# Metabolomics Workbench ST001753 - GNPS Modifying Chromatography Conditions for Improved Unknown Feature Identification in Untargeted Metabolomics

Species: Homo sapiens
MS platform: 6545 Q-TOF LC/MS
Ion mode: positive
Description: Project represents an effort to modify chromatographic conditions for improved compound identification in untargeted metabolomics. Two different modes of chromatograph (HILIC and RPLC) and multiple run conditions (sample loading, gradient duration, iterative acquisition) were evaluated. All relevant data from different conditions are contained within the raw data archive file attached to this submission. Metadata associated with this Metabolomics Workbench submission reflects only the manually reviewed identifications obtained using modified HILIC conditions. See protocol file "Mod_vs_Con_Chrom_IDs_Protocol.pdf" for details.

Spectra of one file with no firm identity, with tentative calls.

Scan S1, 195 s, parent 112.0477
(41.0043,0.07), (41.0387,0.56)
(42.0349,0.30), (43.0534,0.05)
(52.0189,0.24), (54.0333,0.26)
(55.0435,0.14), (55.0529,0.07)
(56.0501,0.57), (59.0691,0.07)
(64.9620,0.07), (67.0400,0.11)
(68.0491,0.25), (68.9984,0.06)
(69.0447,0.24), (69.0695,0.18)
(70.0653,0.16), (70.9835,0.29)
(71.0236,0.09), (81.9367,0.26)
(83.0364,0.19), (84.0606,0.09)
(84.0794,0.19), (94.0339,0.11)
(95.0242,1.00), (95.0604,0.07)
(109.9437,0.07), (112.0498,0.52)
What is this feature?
Low-mass fragments fit 43.0534 C3H7+, 42.0349 C2H4N+.

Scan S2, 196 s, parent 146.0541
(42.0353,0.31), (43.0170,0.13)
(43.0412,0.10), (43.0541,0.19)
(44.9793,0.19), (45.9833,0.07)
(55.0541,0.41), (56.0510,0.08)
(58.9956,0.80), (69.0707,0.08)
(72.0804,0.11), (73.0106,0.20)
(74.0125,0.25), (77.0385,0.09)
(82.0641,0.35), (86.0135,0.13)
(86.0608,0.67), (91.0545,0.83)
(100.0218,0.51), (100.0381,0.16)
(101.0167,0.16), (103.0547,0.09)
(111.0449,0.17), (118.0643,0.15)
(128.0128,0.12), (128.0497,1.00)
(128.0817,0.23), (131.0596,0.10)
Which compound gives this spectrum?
Low-mass fragments fit 43.0170 C2H3O+.

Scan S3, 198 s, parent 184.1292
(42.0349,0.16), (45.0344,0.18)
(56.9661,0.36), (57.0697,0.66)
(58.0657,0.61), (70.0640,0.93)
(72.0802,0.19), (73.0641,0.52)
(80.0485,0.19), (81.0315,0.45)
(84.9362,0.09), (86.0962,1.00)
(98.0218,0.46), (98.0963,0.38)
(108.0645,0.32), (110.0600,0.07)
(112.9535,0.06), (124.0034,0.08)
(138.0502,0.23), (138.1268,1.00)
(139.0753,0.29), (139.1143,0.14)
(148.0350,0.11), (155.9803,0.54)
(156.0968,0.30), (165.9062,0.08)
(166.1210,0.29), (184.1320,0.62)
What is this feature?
Neutral losses: C2H4 to 156.0968. Low-mass fragments fit 108.0645 C3H10NO3+, 86.0962 C5H12N+, 72.0802 C4H10N+, 57.0697 C4H9+. Possible markers: 86.0962 (leucine or isoleucine immonium).

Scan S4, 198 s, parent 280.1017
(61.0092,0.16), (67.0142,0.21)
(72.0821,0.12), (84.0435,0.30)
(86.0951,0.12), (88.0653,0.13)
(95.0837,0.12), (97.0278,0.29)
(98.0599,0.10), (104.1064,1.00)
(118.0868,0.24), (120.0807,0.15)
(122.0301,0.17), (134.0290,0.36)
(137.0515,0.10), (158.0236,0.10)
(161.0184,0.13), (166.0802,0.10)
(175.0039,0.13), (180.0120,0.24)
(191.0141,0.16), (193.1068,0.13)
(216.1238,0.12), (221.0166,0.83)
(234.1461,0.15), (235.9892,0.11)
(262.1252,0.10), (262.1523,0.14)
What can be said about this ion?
Low-mass fragments fit 120.0807 C8H10N+, 118.0868 C5H12NO2+, 104.1064 C5H14NO+, 86.0951 C5H12N+. Possible markers: 120.0807 (phenylalanine immonium), 104.1064 (choline).

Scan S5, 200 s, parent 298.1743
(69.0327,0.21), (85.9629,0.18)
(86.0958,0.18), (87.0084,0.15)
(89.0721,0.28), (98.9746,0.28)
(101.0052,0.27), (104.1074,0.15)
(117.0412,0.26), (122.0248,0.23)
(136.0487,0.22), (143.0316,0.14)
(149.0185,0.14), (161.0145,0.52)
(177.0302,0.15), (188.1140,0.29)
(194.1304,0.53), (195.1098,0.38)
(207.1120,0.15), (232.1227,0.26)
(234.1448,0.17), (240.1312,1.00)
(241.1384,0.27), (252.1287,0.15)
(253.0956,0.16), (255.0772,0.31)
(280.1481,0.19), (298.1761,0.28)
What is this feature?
Neutral losses: C3H9NO2 to 207.1120. Low-mass fragments fit 104.1074 C5H14NO+, 87.0084 C3H3O3+, 86.0958 C5H12N+. Possible markers: 86.0958 (leucine or isoleucine immonium).

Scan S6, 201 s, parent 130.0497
(41.0392,0.53) "C3H5+ (C2H3NO3 lost)", (42.0338,0.06) "C2H4N+ (C3H4O3 lost)"
(43.0183,0.05) "C2H3O+ (C3H5NO2 lost)", (43.0553,0.11) "C3H7+ (C2HNO3 lost)"
(46.0287,0.06) "CH4NO+ (C4H4O2 lost)", (55.0551,0.04) "C4H7+ (CHNO3 lost)"
(55.9345,0.05), (56.0498,0.39) "C3H6N+ (C2H2O3 lost)"
(56.9422,0.18), (60.0565,0.09)
(60.9384,0.07), (65.9418,0.10)
(67.0557,0.09), (69.0687,0.06)
(69.9821,0.06), (71.0484,0.09) "C4H7O+ (CHNO2 lost)"
(71.0582,0.04), (72.9370,0.04)
(74.0960,0.04), (78.0332,0.04)
(84.0445,0.41) "C4H6NO+ (CH2O2 lost)", (84.0806,1.00)
(85.0829,0.04), (86.0584,0.03)
(88.0749,0.08), (88.9078,0.04)
(102.0444,0.07), (103.0512,0.06)
Best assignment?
Ion C5H8NO3+, likely [M+H]+ of C5H7NO3; structure open.

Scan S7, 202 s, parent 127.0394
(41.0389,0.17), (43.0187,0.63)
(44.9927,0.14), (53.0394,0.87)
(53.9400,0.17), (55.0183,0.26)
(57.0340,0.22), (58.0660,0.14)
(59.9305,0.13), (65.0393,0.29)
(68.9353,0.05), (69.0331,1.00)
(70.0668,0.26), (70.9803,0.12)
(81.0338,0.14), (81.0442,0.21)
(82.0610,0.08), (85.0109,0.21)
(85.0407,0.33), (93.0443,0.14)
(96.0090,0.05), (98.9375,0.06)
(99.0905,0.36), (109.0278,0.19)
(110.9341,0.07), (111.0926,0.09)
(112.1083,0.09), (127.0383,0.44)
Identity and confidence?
Neutral losses: H2O to 109.0278, CH2O2 to 81.0338, C2H2O3 to 53.0394, C3H2O3 to 41.0389. Low-mass fragments fit 85.0407 C3H5N2O+, 65.0393 C5H5+, 57.0340 C3H5O+, 55.0183 C3H3O+, 53.0394 C4H5+, 43.0187 C2H3O+, 41.0389 C3H5+.

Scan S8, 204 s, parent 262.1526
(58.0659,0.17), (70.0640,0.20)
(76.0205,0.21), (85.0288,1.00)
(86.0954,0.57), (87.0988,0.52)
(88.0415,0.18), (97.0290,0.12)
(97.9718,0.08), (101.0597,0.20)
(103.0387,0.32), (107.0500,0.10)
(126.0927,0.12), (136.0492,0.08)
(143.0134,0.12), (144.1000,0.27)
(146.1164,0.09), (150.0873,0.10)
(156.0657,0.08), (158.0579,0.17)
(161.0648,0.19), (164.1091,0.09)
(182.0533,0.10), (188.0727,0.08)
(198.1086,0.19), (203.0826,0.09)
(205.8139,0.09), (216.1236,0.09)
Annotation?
Low-mass fragments fit 107.0500 C7H7O+, 97.0290 C5H5O2+, 86.0954 C5H12N+, 85.0288 C4H5O2+, 70.0640 C4H8N+, 58.0659 C3H8N+. Possible markers: 86.0954 (leucine or isoleucine immonium), 70.0640 (proline immonium).

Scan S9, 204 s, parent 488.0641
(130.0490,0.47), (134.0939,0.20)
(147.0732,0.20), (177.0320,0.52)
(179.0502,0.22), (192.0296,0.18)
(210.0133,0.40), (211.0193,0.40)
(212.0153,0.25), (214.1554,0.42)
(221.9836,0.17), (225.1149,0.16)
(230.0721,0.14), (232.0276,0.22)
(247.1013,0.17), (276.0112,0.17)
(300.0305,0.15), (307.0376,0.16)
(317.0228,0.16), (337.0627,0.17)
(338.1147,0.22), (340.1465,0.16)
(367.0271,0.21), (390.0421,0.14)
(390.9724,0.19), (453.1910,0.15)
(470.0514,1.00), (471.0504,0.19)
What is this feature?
Neutral losses: H2O to 470.0514.

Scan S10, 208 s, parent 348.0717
(60.0461,0.06), (70.0284,0.10) "C3H4NO+"
(83.0629,0.11), (85.0286,0.10) "C4H5O2+"
(86.0955,0.10) "C5H12N+", (97.0263,0.07)
(110.0693,0.08), (123.0535,0.07)
(126.9459,0.17), (130.0498,0.06) "C5H8NO3+"
(131.1246,0.08), (136.0609,1.00)
(153.0100,0.08), (156.0102,0.13)
(159.0274,0.08), (173.0533,0.08)
(173.1252,0.07), (186.9632,0.10)
(186.9970,0.09), (188.0525,0.14)
(197.0373,0.10), (199.0245,0.08)
(212.0358,0.07), (233.0402,0.12)
(241.0272,0.08), (241.9942,0.05) "C7H5N3O5P+"
(258.0408,0.16) "C9H11N2O5P+•", (313.0410,0.08)
Which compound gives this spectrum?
Ion C10H15N5O7P+, likely [M+H]+ of C10H14N5O7P; structure open.
Possible structures for C10H14N5O7P [M+H]+ (probability): adenosine 5'-monophosphate, Nc1ncnc2c1ncn2C1OC(COP(=O)(O)O)C(O)C1O, p=0.12; 7-(5-O-phosphono-ribofuranosyl)-7H-purin-2-amine, N=c1nc2ncn(C3OC(COP(=O)(O)O)C(O)C3O)c2c[nH]1, p=0.04; 2'-Adenylic acid, Nc1ncnc2c1ncn2C1OC(CO)C(O)C1OP(=O)(O)O, p=0.04; 3'-AMP, Nc1ncnc2c1ncn2C1OC(CO)C(OP(=O)(O)O)C1O, p=0.03; not listed, p=0.77

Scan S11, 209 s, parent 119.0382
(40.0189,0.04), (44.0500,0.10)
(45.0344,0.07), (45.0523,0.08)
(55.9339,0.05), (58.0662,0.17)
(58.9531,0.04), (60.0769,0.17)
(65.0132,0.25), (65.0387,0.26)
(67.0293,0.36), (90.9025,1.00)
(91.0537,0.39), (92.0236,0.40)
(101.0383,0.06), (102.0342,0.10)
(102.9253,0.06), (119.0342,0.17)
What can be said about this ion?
Low-mass fragments fit 102.0342 C7H4N+, 65.0387 C5H5+, 58.0662 C3H8N+, 44.0500 C2H6N+.

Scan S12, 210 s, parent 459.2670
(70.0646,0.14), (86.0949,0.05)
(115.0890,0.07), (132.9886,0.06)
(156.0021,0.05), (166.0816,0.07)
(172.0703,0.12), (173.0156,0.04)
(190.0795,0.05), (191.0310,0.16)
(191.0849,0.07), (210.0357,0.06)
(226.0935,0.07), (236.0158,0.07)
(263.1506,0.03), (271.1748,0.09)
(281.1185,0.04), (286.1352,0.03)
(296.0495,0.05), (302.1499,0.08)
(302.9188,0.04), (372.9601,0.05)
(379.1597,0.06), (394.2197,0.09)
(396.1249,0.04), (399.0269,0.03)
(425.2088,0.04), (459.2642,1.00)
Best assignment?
Low-mass fragments fit 172.0703 C6H10N3O3+, 70.0646 C4H8N+. Possible markers: 70.0646 (proline immonium).

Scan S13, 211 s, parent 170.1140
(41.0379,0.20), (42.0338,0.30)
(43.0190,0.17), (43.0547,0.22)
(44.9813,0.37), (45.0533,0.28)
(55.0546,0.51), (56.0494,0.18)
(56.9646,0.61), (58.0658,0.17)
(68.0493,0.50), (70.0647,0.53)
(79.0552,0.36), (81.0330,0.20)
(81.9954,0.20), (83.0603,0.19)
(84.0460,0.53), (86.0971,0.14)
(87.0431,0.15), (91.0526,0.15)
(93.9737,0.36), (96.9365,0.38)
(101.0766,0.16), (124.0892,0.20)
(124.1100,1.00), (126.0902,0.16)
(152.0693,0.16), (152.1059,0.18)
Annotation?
Low-mass fragments fit 86.0971 C5H12N+, 58.0658 C3H8N+, 43.0547 C3H7+.

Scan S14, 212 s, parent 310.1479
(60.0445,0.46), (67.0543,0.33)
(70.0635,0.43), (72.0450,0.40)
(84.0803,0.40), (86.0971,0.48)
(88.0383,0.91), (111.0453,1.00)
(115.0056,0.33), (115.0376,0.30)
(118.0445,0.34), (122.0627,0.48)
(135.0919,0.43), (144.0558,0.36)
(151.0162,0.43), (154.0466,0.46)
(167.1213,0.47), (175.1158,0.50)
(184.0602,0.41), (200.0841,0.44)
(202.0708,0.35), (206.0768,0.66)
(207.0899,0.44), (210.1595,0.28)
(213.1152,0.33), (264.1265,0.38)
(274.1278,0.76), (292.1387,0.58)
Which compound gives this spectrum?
Neutral losses: 2 H2O to 274.1278. Low-mass fragments fit 88.0383 C3H6NO2+, 86.0971 C5H12N+, 84.0803 C5H10N+, 72.0450 C3H6NO+, 67.0543 C5H7+, 60.0445 C2H6NO+. Possible markers: 86.0971 (leucine or isoleucine immonium), 84.0803 (lysine or pipecolate immonium).

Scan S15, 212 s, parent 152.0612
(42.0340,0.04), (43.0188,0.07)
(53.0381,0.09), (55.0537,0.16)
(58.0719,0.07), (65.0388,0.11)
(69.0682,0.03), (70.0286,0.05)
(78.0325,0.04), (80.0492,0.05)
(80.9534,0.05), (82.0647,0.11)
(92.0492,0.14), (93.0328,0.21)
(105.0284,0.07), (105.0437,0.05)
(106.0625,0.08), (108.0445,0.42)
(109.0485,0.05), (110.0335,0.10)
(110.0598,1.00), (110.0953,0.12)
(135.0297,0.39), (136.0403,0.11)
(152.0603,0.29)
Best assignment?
Low-mass fragments fit 43.0188 C2H3O+.

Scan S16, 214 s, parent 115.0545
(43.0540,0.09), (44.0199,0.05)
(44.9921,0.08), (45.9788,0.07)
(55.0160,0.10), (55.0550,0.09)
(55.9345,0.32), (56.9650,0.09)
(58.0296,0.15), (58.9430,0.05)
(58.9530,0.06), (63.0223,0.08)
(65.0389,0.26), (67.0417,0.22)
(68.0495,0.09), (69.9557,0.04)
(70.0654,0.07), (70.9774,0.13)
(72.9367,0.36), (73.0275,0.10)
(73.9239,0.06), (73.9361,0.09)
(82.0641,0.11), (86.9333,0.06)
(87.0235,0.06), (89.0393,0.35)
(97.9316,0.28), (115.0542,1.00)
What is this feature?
Neutral losses: C2H4 to 87.0235. Low-mass fragments fit 89.0393 C7H5+.

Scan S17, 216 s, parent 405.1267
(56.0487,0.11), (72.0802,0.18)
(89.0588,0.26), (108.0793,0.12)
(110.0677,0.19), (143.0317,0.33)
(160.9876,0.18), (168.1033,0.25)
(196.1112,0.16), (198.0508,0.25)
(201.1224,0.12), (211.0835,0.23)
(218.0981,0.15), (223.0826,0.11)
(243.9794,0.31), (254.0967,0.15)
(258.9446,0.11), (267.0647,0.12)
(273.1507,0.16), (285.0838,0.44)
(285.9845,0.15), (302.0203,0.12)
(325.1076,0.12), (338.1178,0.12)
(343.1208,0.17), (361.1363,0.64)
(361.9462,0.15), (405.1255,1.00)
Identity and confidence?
Neutral losses: CO2 to 361.1363. Low-mass fragments fit 89.0588 C4H9O2+, 72.0802 C4H10N+, 56.0487 C3H6N+. Possible markers: 89.0588 (polyethylene glycol unit).

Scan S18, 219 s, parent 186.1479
(41.0396,0.38) "C3H5+", (55.0545,0.28) "C4H7+"
(56.0501,0.14) "C3H6N+", (57.0702,1.00) "C4H9+"
(58.0644,0.12) "C3H8N+", (69.0707,0.21) "C5H9+"
(70.0652,0.07) "C4H8N+", (71.0732,0.11)
(72.0804,0.36) "C4H10N+", (74.0961,0.28) "C4H12N+"
(82.0656,0.05) "C5H8N+", (84.0806,0.21) "C5H10N+"
(86.0981,0.05), (88.0753,0.08) "C4H10NO+ (C6H10O lost)"
(94.0639,0.08) "C6H8N+ (C4H12O2 lost)", (95.0836,0.05)
(97.0821,0.05), (98.0960,0.06) "C6H12N+ (C4H8O2 lost)"
(113.9620,0.06), (128.1434,0.05) "C8H18N+ (C2H2O2 lost)"
(130.0510,0.08), (130.0658,0.08)
(130.1591,0.79) "C8H20N+ (C2O2 lost)", (140.0539,0.08)
(140.1428,0.22) "C9H18N+ (CH2O2 lost)", (150.0461,0.07)
(168.0526,0.04), (186.1487,0.21) "C10H20NO2+ precursor"
Identity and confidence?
Best ion formula, uncertain: C10H20NO2+. The call may need more than this one scan.

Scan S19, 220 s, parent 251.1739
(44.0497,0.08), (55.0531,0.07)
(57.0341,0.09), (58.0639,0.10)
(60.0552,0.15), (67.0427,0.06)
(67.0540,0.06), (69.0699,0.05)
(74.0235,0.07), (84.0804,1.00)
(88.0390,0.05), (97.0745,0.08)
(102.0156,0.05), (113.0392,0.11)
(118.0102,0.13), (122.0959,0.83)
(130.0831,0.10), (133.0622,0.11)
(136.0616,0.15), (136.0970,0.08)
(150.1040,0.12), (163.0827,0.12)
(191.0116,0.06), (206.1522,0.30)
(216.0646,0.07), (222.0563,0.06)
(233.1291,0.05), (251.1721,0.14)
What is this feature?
Neutral losses: CH3NO to 206.1522. Low-mass fragments fit 122.0959 C8H12N+, 88.0390 C3H6NO2+, 84.0804 C5H10N+, 74.0235 C2H4NO2+, 69.0699 C5H9+, 67.0540 C5H7+, 58.0639 C3H8N+, 57.0341 C3H5O+, 55.0531 C4H7+, 44.0497 C2H6N+. Possible markers: 84.0804 (lysine or pipecolate immonium). Candidate ion formulas, none certain: C14H23N2O2+ 0.12.
